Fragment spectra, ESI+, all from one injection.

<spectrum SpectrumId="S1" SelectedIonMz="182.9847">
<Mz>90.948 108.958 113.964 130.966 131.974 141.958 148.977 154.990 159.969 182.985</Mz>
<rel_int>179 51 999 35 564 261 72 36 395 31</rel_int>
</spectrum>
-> Reads as iron adduct ion (FeC5H7N2O2+). RT = 277 s

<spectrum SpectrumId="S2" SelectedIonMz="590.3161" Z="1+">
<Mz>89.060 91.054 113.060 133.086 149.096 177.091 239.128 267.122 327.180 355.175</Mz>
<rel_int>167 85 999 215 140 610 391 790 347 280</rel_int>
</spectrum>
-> Ion C28H48NO12+, likely [M+NH4]+ of C28H44O12; structure open. RT = 278 s

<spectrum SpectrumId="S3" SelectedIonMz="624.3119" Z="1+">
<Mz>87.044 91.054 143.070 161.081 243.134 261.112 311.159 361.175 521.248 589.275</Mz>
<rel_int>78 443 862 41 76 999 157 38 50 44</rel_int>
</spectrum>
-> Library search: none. No confident formula. By mass alone: 91.054 C7H7+, 87.044 C4H7O2+. RT = 278 s

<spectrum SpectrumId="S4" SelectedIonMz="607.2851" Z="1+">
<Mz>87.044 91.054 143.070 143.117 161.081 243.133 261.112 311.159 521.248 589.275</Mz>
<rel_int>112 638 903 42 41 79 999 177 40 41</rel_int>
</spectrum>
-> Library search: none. Formula candidates: C30H43N2O11+ (100% of fragment height). By mass alone: 91.054 C7H7+, 87.044 C4H7O2+. RT = 278 s

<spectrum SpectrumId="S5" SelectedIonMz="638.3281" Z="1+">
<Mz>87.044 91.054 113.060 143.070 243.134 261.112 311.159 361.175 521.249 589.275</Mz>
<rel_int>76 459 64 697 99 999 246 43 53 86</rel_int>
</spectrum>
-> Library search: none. Formula candidates: C29H53NO12P+ (97% of fragment height). By mass alone: 91.054 C7H7+, 87.044 C4H7O2+. RT = 279 s

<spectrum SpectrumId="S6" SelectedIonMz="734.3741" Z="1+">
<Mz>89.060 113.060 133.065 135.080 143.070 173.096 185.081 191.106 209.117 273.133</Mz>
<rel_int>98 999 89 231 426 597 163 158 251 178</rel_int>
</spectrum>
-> Ion formula probably C34H52N7O11+. The call may need more than this one scan. RT = 282 s

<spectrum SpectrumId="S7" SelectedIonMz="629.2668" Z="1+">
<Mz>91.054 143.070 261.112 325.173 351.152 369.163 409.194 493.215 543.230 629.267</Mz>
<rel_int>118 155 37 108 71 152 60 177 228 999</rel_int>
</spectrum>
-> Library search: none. No confident formula. By mass alone: 91.054 C7H7+. RT = 282 s

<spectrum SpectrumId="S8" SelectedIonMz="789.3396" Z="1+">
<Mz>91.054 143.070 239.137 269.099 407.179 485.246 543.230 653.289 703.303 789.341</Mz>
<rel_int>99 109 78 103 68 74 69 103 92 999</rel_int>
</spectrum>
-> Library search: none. No confident formula. By mass alone: 91.054 C7H7+. RT = 283 s

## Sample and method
Species: Homo sapiens
Acquired on: Q Exactive
Sample: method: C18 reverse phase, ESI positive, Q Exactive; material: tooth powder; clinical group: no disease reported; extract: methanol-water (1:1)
Data set: phase2 1000 teeth
